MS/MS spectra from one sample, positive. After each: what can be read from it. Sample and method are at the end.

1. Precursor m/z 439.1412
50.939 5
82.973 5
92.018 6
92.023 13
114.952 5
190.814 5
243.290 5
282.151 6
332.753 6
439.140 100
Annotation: Best ion formula, uncertain: C19H30NaO6P2+. This ion alone may not settle the call. RT 3.2 min.

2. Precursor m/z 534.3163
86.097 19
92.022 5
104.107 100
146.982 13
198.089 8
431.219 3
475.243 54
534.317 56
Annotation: A weak lead: LPC 16:0;O, C24H50NO8P, [M+Na]+. Confidence 0.95. RT 3.2 min.
Peak assignments: 86.097 = C5H12N+; 104.107 = C5H14NO+; 146.982 = C2H5NaO4P+; 475.243 = C21H41NaO8P+ (C3H9N lost); 534.317 = C24H50NNaO8P+ (precursor)

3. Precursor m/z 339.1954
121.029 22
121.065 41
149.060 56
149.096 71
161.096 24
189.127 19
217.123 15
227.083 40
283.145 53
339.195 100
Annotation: C22H27O3+; most likely C22H26O3 as [M+H]+. No structure assigned. Confidence 0.72. RT 3.2 min.
Peak assignments: 121.029 = C7H5O2+; 121.065 = C8H9O+; 149.060 = C9H9O2+; 149.096 = C10H13O+; 161.096 = C11H13O+; 189.127 = C13H17O+; 217.123 = C14H17O2+; 339.195 = C22H27O3+ (precursor)

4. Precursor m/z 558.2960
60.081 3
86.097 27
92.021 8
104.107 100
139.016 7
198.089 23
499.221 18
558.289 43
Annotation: A weak lead: LPC 18:2, C26H50NO7P, [M+K]+. Confidence 0.57. RT 3.3 min.
Peak assignments: 86.097 = C5H12N+; 104.107 = C5H14NO+

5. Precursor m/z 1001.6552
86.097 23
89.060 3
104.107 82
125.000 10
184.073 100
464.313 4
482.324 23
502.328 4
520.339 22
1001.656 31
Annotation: By mass alone: 104.107 C5H14NO+, 86.097 C5H12N+. Commonly read as 104.107 (choline), though other structures fit. No formula scored well. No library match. RT 3.3 min.

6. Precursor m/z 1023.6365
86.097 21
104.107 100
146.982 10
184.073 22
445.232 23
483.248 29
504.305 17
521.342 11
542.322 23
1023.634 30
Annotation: By mass alone: 104.107 C5H14NO+, 86.097 C5H12N+. Commonly read as 104.107 (choline), though other structures fit. No formula scored well. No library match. RT 3.4 min.

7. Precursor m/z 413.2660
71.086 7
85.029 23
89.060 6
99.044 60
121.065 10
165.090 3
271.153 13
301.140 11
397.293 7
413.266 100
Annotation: By mass alone: 121.065 C8H9O+, 99.044 C5H7O2+, 89.060 C4H9O2+, 85.029 C4H5O2+, 71.086 C5H11+. No formula scored well. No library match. RT 3.4 min.

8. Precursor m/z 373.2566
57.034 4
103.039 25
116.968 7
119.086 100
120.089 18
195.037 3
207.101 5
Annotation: By mass alone: 119.086 C9H11+, 103.039 C4H7O3+. No formula scored well. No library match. RT 3.4 min.

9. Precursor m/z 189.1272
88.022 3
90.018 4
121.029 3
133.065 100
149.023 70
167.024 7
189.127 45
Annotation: Best ion formula, uncertain: C13H17O+. The call may need more than this one scan. Confidence 0.81. RT 3.5 min.
Peak assignments: 133.065 = C9H9O+ (C4H8 lost); 189.127 = C13H17O+ (precursor)

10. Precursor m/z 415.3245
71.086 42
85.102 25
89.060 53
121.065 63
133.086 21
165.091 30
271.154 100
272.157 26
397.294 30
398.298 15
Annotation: By mass alone: 133.086 C6H13O3+, 121.065 C8H9O+, 89.060 C4H9O2+, 85.102 C6H13+, 71.086 C5H11+. Commonly read as 133.086 (polyethylene glycol unit), 89.060 (polyethylene glycol unit), though other structures fit. No formula scored well. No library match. RT 3.6 min.

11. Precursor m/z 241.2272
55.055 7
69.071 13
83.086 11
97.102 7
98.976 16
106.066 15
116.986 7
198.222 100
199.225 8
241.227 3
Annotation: Best ion formula, uncertain: C14H29N2O+. Confidence 0.68. RT 3.8 min.
Peak assignments: 55.055 = C4H7+; 69.071 = C5H9+; 83.086 = C6H11+; 97.102 = C7H13+; 106.066 = C7H8N+; 198.222 = C13H28N+ (HNCO lost); 241.227 = C14H29N2O+ (precursor)

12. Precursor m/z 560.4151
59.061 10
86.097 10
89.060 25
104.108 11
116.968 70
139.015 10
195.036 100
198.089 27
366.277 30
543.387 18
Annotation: C30H58NO8+; most likely C30H54O8 as [M+NH4]+. No structure assigned. RT 3.8 min.

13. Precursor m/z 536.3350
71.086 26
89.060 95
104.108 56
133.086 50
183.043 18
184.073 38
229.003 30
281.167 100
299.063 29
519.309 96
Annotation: Neutral losses: NH3 to 519.309. By mass alone: 104.108 C5H14NO+, 89.060 C4H9O2+, 71.086 C5H11+. Commonly read as 104.108 (choline), 89.060 (polyethylene glycol unit), though other structures fit. No formula scored well. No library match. RT 3.8 min.

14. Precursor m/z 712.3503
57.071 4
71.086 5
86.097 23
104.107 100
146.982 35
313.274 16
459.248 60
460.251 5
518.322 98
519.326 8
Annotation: By mass alone: 104.107 C5H14NO+, 86.097 C5H12N+. Commonly read as 104.107 (choline), 86.097 (leucine or isoleucine immonium), though other structures fit. Ranked ion formulas (unconfirmed): C43H54NO4S2+, score 0.17. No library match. RT 3.8 min.

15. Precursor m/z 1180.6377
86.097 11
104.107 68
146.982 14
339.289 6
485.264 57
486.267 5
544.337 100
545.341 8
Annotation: By mass alone: 104.107 C5H14NO+, 86.097 C5H12N+. Commonly read as 104.107 (choline), though other structures fit. No formula scored well. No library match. RT 4.2 min.

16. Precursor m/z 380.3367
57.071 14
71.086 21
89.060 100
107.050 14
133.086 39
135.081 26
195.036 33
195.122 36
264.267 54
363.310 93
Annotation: [M+NH4]+ of C20H42O5; a weak lead is 3,6,9,12-Tetraoxatetracosan-1-ol, CCCCCCCCCCCCOCCOCCOCCOCCO or something close to it. Likely class: Organooxygen compounds. Confidence 0.68. RT 4.3 min.
Possible structures for C20H42O5 [M+NH4]+ (probability): 68% 3,6,9,12-Tetraoxatetracosan-1-ol, CCCCCCCCCCCCOCCOCCOCCOCCO; 32% something else
Peak assignments: 57.071 = C4H9+; 71.086 = C5H11+; 107.050 = C7H7O+; 135.081 = C9H11O+; 195.122 = C8H19O5+

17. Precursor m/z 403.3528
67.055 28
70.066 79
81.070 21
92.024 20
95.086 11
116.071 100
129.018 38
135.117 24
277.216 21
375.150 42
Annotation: By mass alone: 135.117 C10H15+, 129.018 C5H5O4+, 116.071 C5H10NO2+, 95.086 C7H11+, 81.070 C6H9+, 70.066 C4H8N+, 67.055 C5H7+. Commonly read as 70.066 (proline immonium), though other structures fit. No formula scored well. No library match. RT 4.5 min.

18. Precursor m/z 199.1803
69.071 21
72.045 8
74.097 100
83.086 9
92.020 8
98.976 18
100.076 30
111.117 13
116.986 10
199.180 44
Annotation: C11H23N2O+; most likely C11H22N2O as [M+H]+. No structure assigned. Confidence 0.80. RT 4.6 min.
Possible structures for C11H22N2O [M+H]+ (probability): 18% 3-cyclohexyl-1,1-diethylurea, CCN(CC)C(=O)NC1CCCCC1; 82% something else
Peak assignments: 69.071 = C5H9+; 72.045 = C3H6NO+; 74.097 = C4H12N+; 83.086 = C6H11+; 100.076 = C5H10NO+ (C6H13N lost); 111.117 = C8H15+ (C3H8N2O lost); 199.180 = C11H23N2O+ (precursor)

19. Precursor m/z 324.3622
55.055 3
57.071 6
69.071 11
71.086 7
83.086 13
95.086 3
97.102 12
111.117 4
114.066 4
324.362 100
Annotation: C22H46N+; most likely C22H45N as [M+H]+. No structure assigned. Confidence 0.73. RT 4.6 min.
Possible structures for C22H45N [M+H]+ (probability): 30% docos-13-en-1-amine, CCCCCCCCC=CCCCCCCCCCCCCN; 70% something else
Peak assignments: 55.055 = C4H7+; 57.071 = C4H9+; 69.071 = C5H9+; 71.086 = C5H11+; 83.086 = C6H11+; 95.086 = C7H11+; 97.102 = C7H13+; 111.117 = C8H15+; 324.362 = C22H46N+ (precursor)

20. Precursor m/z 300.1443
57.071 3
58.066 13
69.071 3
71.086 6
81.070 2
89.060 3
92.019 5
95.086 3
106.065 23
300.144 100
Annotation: By mass alone: 106.065 C7H8N+, 95.086 C7H11+, 89.060 C4H9O2+, 81.070 C6H9+, 71.086 C5H11+, 69.071 C5H9+, 57.071 C4H9+. No formula scored well. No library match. RT 4.6 min.

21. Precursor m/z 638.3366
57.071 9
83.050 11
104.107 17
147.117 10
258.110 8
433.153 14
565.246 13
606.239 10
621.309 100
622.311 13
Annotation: By mass alone: 104.107 C5H14NO+, 83.050 C5H7O+. Commonly read as 104.107 (choline), though other structures fit. No formula scored well. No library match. RT 4.6 min.

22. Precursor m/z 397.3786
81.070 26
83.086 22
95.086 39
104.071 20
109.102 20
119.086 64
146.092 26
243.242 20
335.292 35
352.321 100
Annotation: Neutral losses: C2H7N to 352.321. By mass alone: 146.092 C5H12N3O2+, 119.086 C9H11+, 109.102 C8H13+, 104.071 C4H10NO2+, 95.086 C7H11+, 83.086 C6H11+, 81.070 C6H9+. Ranked ion formulas (unconfirmed): C24H49N2O2+, score 0.46. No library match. RT 4.6 min.

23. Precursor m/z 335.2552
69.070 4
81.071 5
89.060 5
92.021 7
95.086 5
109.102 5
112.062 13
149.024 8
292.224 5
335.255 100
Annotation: Ion formula C19H36NaO3+; adduct and structure open. This ion alone may not settle the call. RT 4.7 min.

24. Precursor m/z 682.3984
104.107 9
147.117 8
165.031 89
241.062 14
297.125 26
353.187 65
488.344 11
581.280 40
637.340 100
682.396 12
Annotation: By mass alone: 147.117 C11H15+, 104.107 C5H14NO+. No formula scored well. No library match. RT 5.2 min.

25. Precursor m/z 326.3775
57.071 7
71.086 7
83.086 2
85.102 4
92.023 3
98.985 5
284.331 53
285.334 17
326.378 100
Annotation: Ion formula C22H48N+; adduct and structure open. RT 5.2 min.

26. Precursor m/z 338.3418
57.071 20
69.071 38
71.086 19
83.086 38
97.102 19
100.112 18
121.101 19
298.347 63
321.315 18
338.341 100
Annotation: A weak lead: FA 22:1 amide, C22H43NO, [M+H]+. Confidence 0.58. RT 5.2 min.
Peak assignments: 57.071 = C4H9+; 69.071 = C5H9+; 71.086 = C5H11+; 83.086 = C6H11+; 97.102 = C7H13+; 100.112 = C6H14N+; 121.101 = C9H13+; 321.315 = C22H41O+ (NH3 lost); 338.341 = C22H44NO+ (precursor)

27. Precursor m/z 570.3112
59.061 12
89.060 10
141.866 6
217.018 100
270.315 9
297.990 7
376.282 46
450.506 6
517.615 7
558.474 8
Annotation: By mass alone: 89.060 C4H9O2+. Ranked ion formulas (unconfirmed): C29H50NO6P2+, score 0.26. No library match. RT 5.3 min.

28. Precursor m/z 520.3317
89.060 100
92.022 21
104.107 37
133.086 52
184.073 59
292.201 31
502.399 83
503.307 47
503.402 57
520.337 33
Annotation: Neutral losses: NH3 to 503.307. By mass alone: 133.086 C6H13O3+, 104.107 C5H14NO+, 89.060 C4H9O2+. Commonly read as 133.086 (polyethylene glycol unit), 104.107 (choline), 89.060 (polyethylene glycol unit), though other structures fit. No formula scored well. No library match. RT 5.3 min.

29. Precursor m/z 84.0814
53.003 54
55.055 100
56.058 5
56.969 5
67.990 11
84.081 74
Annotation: Best ion formula, uncertain: C5H10N+. Confidence 0.85. RT 5.4 min.
Peak assignments: 55.055 = C4H7+ (CH3N lost); 84.081 = C5H10N+ (precursor)

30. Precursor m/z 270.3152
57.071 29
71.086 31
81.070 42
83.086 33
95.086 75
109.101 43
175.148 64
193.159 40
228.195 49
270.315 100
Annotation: Ion formula C18H40N+; adduct and structure open. RT 5.4 min.

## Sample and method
Organism or sample type: Homo sapiens
Instrument: Q-Exactive MS
Study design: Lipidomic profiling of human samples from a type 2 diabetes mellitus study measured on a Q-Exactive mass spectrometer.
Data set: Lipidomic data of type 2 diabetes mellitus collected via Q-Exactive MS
